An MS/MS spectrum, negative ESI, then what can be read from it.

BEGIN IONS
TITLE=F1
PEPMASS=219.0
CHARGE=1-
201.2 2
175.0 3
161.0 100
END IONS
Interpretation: The ion is C8H5Cl2O3-. This scan alone may not settle the call. RT = 21.1 min Energy setting: 35.

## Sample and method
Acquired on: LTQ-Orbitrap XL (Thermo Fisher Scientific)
Sample: blank injection
Dataset: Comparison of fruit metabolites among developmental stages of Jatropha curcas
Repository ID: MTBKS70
